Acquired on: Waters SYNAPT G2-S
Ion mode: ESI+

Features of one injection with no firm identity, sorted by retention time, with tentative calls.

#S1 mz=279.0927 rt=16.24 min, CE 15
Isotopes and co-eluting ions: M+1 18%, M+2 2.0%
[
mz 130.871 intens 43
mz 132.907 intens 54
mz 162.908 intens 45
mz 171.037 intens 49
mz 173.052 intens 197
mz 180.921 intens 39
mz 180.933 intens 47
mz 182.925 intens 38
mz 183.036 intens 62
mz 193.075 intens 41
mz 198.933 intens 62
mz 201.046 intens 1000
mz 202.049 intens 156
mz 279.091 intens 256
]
[M+H]+ of C18H15OP; best candidate, uncertain: Triphenylphosphine oxide, O=P(c1ccccc1)(c1ccccc1)c1ccccc1. Class: Benzene and substituted derivatives. (p = 0.62).
Possible structures for C18H15OP [M+H]+ (probability): Triphenylphosphine oxide, O=P(c1ccccc1)(c1ccccc1)c1ccccc1 62% | none of these 38%
Peaks: 201.046 C12H10OP+ (loss of C6H6) | 279.091 precursor

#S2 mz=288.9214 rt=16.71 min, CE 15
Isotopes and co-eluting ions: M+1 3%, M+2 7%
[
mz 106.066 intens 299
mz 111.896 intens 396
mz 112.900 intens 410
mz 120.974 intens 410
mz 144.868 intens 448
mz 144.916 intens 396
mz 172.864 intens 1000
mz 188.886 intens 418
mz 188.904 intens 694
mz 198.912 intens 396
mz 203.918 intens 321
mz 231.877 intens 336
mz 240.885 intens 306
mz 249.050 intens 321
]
No annotation.

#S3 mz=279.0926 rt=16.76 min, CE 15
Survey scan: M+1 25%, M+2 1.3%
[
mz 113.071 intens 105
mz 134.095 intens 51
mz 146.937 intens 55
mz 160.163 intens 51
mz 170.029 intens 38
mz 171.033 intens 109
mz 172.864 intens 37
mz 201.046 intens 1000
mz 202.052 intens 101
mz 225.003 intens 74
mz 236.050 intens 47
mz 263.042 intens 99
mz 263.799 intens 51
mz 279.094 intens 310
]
[M+H]+ of C18H15OP; best candidate, uncertain: Triphenylphosphine oxide, O=P(c1ccccc1)(c1ccccc1)c1ccccc1. Class: Benzene and substituted derivatives. (p = 0.62).
Possible structures for C18H15OP [M+H]+ (probability): Triphenylphosphine oxide, O=P(c1ccccc1)(c1ccccc1)c1ccccc1 62% | none of these 38%
Peaks: 201.046 C12H10OP+ (loss of C6H6) | 279.094 precursor

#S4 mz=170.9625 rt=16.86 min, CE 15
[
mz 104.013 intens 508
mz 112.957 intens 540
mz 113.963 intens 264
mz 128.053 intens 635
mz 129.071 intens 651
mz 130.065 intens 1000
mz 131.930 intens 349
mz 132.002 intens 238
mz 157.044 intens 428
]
Unassigned. The spectrum may be mixed.

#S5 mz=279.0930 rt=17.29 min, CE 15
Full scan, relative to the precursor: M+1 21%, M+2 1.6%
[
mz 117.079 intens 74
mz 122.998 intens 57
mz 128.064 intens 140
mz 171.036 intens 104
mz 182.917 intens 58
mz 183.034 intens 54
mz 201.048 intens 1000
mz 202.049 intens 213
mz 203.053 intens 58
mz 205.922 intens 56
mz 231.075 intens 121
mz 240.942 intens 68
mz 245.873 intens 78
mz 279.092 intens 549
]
[M+H]+ of C18H15OP; best candidate, uncertain: Triphenylphosphine oxide, O=P(c1ccccc1)(c1ccccc1)c1ccccc1. Class: Benzene and substituted derivatives. (p = 0.62).
Possible structures for C18H15OP [M+H]+ (probability): Triphenylphosphine oxide, O=P(c1ccccc1)(c1ccccc1)c1ccccc1 62% | none of these 38%
Peaks: 122.998 C6H4OP+ (loss of C12H12) | 201.048 C12H10OP+ (loss of C6H6) | 279.092 precursor

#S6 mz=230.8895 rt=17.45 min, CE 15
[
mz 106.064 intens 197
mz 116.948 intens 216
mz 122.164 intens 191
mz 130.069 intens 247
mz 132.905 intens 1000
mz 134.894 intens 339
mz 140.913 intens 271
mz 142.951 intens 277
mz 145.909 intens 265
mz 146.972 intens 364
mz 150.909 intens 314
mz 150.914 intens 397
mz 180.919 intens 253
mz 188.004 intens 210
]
Unknown. The spectrum may be mixed.

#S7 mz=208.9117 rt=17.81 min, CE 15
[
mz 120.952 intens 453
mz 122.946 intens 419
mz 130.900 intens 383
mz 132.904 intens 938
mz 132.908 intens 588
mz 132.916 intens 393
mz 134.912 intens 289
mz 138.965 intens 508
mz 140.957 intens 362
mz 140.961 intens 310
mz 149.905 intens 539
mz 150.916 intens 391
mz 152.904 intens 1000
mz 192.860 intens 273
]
Unassigned. The spectrum may be mixed.

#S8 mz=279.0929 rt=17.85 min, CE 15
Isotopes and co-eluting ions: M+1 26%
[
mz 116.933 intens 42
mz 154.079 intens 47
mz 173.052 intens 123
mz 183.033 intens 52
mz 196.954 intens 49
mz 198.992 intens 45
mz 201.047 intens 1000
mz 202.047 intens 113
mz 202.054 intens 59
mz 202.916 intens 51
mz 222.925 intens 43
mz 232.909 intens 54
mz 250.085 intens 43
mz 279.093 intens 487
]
[M+H]+ of C18H15OP; best candidate, uncertain: Triphenylphosphine oxide, O=P(c1ccccc1)(c1ccccc1)c1ccccc1. Class: Benzene and substituted derivatives. (p = 0.62).
Possible structures for C18H15OP [M+H]+ (probability): Triphenylphosphine oxide, O=P(c1ccccc1)(c1ccccc1)c1ccccc1 62% | none of these 38%
Peaks: 201.047 C12H10OP+ (loss of C6H6) | 279.093 precursor

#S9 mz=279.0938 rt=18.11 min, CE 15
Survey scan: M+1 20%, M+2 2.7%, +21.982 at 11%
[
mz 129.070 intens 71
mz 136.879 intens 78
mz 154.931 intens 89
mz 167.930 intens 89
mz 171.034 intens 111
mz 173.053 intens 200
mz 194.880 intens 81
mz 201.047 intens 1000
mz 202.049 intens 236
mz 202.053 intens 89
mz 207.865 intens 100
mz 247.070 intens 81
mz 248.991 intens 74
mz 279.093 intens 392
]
[M+H]+ of C18H15OP; best candidate, uncertain: Triphenylphosphine oxide, O=P(c1ccccc1)(c1ccccc1)c1ccccc1. Class: Benzene and substituted derivatives. (p = 0.62).
Possible structures for C18H15OP [M+H]+ (probability): Triphenylphosphine oxide, O=P(c1ccccc1)(c1ccccc1)c1ccccc1 62% | none of these 38%
Peaks: 201.047 C12H10OP+ (loss of C6H6) | 279.093 precursor

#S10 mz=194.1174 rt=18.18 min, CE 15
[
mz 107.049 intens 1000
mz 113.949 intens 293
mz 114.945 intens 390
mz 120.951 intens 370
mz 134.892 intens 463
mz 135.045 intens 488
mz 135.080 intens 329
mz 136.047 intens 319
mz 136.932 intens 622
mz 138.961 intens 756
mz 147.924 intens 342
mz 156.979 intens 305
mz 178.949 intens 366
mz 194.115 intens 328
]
Best ion formula, uncertain: C11H16NO2+. Some main peaks are unassigned, so the spectrum may be mixed. The spectrum may be mixed.

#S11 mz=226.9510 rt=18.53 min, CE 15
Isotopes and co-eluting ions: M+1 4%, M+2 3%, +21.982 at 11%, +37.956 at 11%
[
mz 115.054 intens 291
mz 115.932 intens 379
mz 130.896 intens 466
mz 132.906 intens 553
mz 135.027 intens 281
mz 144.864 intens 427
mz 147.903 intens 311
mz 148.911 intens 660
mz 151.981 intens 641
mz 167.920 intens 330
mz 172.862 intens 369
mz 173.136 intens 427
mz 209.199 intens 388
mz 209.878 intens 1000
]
Unknown.

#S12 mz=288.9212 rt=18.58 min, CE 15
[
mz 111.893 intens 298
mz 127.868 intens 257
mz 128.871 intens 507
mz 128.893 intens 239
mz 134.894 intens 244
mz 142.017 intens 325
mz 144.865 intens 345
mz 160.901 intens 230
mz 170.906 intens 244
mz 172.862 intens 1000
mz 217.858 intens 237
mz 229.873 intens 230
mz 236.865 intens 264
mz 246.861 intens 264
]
Not annotated.

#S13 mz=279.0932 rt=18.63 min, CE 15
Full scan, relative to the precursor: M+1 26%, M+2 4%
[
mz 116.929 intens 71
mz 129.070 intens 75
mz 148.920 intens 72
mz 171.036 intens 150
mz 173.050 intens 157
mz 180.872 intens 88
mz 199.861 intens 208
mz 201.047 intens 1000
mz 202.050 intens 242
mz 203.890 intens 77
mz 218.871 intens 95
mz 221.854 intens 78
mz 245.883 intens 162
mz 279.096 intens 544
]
[M+H]+ of C18H15OP; best candidate, uncertain: Triphenylphosphine oxide, O=P(c1ccccc1)(c1ccccc1)c1ccccc1. Class: Benzene and substituted derivatives. (p = 0.62).
Possible structures for C18H15OP [M+H]+ (probability): Triphenylphosphine oxide, O=P(c1ccccc1)(c1ccccc1)c1ccccc1 62% | none of these 38%
Peaks: 201.047 C12H10OP+ (loss of C6H6) | 279.096 precursor

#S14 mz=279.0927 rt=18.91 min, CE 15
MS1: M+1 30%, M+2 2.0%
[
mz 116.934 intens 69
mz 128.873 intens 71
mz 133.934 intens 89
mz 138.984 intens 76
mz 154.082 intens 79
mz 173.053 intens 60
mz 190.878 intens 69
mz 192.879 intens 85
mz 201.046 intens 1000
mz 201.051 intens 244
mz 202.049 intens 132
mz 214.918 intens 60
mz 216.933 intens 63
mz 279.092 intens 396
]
[M+H]+ of C18H15OP; best candidate, uncertain: Triphenylphosphine oxide, O=P(c1ccccc1)(c1ccccc1)c1ccccc1. Class: Benzene and substituted derivatives. (p = 0.62).
Possible structures for C18H15OP [M+H]+ (probability): Triphenylphosphine oxide, O=P(c1ccccc1)(c1ccccc1)c1ccccc1 62% | 2-diphenylphosphanylphenol, Oc1ccccc1P(c1ccccc1)c1ccccc1 4% | none of these 34%
Peaks: 201.046 C12H10OP+ (loss of C6H6) | 279.092 precursor

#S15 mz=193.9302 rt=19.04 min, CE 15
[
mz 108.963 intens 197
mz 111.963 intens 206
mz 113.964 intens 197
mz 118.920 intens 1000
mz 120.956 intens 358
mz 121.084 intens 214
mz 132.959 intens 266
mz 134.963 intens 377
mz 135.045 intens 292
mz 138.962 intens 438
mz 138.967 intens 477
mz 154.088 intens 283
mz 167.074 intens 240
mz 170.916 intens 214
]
Unknown. The spectrum may be mixed.

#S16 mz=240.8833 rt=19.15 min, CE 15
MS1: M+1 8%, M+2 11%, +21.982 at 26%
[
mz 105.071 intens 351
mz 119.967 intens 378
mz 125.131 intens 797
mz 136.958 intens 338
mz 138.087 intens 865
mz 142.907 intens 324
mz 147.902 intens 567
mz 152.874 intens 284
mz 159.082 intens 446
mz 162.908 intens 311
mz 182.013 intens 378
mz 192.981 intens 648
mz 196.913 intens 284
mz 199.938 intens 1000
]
Precursor loses H3PO4 to 142.907.

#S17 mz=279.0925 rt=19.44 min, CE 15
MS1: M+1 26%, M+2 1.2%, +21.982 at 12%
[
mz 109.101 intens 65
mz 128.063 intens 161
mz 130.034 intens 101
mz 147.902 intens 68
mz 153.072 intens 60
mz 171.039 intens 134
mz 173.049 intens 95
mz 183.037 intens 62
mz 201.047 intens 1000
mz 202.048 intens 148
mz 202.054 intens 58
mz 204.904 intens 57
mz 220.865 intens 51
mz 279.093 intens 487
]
[M+H]+ of C18H15OP; best candidate, uncertain: Triphenylphosphine oxide, O=P(c1ccccc1)(c1ccccc1)c1ccccc1. Class: Benzene and substituted derivatives. (p = 0.62).
Possible structures for C18H15OP [M+H]+ (probability): Triphenylphosphine oxide, O=P(c1ccccc1)(c1ccccc1)c1ccccc1 62% | none of these 38%
Peaks: 201.047 C12H10OP+ (loss of C6H6) | 279.093 precursor

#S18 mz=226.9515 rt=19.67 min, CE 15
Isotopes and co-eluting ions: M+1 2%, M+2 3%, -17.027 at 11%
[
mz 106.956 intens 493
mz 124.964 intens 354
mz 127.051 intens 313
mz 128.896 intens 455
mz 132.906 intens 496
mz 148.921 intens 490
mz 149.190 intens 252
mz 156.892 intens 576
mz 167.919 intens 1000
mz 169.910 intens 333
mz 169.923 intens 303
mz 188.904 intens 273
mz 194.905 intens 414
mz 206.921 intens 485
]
Reads as inorganic or metal-containing ion. This scan alone may not settle the call. (p = 0.74)

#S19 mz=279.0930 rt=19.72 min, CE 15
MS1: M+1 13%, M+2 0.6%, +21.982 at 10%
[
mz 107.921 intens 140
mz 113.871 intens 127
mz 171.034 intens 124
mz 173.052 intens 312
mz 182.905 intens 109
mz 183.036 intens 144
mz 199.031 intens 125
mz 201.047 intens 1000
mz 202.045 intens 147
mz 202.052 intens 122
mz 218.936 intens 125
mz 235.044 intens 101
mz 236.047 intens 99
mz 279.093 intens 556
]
[M+H]+ of C18H15OP; best candidate, uncertain: Triphenylphosphine oxide, O=P(c1ccccc1)(c1ccccc1)c1ccccc1. Class: Benzene and substituted derivatives. (p = 0.62).
Possible structures for C18H15OP [M+H]+ (probability): Triphenylphosphine oxide, O=P(c1ccccc1)(c1ccccc1)c1ccccc1 62% | none of these 38%
Peaks: 199.031 C12H8OP+ (loss of C6H8) | 201.047 C12H10OP+ (loss of C6H6) | 279.093 precursor

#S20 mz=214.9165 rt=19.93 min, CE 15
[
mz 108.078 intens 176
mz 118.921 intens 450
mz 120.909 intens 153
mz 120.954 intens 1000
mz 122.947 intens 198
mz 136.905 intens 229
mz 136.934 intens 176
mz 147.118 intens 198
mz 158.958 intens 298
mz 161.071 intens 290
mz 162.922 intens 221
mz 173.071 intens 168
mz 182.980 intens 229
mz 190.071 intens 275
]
No annotation.

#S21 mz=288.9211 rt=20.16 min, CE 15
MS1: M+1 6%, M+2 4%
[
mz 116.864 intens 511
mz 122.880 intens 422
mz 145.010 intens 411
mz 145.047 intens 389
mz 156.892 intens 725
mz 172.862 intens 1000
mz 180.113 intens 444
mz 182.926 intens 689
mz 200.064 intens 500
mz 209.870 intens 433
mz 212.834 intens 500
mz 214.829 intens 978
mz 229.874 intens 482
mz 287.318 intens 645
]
No annotation.

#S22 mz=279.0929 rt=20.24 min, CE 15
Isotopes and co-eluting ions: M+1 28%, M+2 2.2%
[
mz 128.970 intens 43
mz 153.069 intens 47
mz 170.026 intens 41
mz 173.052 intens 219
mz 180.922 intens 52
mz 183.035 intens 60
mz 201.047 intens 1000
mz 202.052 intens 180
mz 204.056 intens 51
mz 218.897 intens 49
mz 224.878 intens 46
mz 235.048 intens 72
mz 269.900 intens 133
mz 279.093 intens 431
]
[M+H]+ of C18H15OP; best candidate, uncertain: Triphenylphosphine oxide, O=P(c1ccccc1)(c1ccccc1)c1ccccc1. Class: Benzene and substituted derivatives. (p = 0.62).
Possible structures for C18H15OP [M+H]+ (probability): Triphenylphosphine oxide, O=P(c1ccccc1)(c1ccccc1)c1ccccc1 62% | none of these 38%
Peaks: 201.047 C12H10OP+ (loss of C6H6) | 279.093 precursor

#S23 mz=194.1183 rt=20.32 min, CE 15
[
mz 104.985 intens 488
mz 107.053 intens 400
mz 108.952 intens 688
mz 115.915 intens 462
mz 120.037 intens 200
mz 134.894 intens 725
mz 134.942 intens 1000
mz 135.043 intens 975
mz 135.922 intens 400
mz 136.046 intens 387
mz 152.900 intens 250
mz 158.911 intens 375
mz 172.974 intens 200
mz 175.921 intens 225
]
Best ion formula, uncertain: C11H16NO2+. This spectrum alone may not be enough to confirm it. Some main peaks are unassigned, so the spectrum may be mixed. The spectrum may be mixed.

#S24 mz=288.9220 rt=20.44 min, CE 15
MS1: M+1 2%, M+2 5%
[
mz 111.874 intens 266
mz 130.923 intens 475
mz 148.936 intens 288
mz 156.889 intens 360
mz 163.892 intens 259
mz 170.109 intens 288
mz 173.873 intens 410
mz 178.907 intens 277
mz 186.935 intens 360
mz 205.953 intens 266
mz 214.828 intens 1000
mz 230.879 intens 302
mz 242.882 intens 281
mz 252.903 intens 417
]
Precursor loses 2 H2O to 252.903, C2H6O to 242.882.

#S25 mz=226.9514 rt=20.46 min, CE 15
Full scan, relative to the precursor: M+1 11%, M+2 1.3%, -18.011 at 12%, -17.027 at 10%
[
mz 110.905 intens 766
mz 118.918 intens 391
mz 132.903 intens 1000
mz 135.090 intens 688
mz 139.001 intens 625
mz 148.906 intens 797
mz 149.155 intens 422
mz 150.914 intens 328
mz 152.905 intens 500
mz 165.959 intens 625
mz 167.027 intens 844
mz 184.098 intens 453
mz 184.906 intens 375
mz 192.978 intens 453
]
Precursor loses C3H6 to 184.906, C6H6 to 148.906.

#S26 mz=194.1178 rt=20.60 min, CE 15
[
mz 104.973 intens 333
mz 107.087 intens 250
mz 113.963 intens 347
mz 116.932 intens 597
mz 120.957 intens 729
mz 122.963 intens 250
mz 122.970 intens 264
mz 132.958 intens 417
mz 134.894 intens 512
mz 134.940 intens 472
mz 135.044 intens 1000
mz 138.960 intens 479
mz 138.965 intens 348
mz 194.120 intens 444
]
Best ion formula, uncertain: C11H16NO2+. This scan alone may not settle the call. Some main peaks are unassigned, so the spectrum may be mixed. The spectrum may be mixed.

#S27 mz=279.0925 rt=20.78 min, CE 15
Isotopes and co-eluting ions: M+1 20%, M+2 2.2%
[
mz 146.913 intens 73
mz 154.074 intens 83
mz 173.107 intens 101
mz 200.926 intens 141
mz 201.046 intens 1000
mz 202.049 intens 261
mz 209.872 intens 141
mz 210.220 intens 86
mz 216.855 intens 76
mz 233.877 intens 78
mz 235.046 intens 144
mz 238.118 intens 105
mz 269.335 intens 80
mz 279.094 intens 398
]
[M+H]+ of C18H15OP; best candidate, uncertain: Triphenylphosphine oxide, O=P(c1ccccc1)(c1ccccc1)c1ccccc1. Class: Benzene and substituted derivatives. (p = 0.62).
Possible structures for C18H15OP [M+H]+ (probability): Triphenylphosphine oxide, O=P(c1ccccc1)(c1ccccc1)c1ccccc1 62% | 4-diphenylphosphanylphenol, Oc1ccc(P(c2ccccc2)c2ccccc2)cc1 4% | none of these 34%
Peaks: 201.046 C12H10OP+ (loss of C6H6) | 279.094 precursor

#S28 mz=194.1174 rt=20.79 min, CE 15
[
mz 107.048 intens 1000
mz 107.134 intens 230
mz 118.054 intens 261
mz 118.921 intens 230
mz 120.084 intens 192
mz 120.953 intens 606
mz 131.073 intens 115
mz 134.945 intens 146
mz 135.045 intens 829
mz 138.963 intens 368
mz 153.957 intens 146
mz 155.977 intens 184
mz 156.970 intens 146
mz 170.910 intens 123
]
Best ion formula, uncertain: C11H16NO2+. Some main peaks are unassigned, so the spectrum may be mixed. The spectrum may be mixed.

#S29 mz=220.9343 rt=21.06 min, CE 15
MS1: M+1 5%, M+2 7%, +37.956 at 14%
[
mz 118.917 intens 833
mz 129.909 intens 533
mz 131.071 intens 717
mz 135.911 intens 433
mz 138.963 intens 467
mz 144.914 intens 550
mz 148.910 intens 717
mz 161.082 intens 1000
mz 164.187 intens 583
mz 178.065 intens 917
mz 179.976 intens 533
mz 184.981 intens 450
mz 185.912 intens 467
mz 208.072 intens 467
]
Not annotated.
